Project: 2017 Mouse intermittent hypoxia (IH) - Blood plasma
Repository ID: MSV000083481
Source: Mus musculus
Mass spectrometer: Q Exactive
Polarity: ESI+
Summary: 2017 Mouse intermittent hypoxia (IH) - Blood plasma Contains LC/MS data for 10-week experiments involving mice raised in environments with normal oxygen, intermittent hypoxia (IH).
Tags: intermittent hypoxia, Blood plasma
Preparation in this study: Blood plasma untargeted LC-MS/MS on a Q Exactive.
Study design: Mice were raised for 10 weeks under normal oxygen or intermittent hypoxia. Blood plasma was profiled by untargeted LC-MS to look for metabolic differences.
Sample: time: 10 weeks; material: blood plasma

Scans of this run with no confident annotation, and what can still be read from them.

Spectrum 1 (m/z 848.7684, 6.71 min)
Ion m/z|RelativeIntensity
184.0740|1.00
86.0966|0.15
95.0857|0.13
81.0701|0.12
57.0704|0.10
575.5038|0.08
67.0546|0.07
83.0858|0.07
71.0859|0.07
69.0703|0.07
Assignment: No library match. No confident formula. Low-mass fragments fit 95.0857 C7H11+, 86.0966 C5H12N+, 81.0701 C6H9+.

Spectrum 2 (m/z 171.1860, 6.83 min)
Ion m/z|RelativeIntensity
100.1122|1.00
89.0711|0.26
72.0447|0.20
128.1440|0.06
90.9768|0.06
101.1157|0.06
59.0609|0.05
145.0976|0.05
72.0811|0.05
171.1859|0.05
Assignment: Ion C10H23N2+, likely [M+H]+ of C10H22N2; structure open. Estimated probability 0.87.

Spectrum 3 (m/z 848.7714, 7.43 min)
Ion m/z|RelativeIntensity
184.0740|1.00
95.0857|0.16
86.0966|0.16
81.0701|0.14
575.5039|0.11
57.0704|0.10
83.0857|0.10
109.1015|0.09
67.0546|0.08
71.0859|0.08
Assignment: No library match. No confident formula. Low-mass fragments fit 95.0857 C7H11+, 86.0966 C5H12N+, 81.0701 C6H9+.

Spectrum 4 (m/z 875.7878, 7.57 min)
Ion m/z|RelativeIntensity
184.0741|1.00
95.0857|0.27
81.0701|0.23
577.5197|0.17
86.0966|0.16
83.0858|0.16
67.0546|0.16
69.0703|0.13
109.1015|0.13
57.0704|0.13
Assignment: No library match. No confident formula. Low-mass fragments fit 95.0857 C7H11+, 86.0966 C5H12N+, 81.0701 C6H9+.

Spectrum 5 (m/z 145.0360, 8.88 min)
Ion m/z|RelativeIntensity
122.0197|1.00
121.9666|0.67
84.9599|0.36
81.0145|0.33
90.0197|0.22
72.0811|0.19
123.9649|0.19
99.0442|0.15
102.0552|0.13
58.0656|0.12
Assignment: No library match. No confident formula.
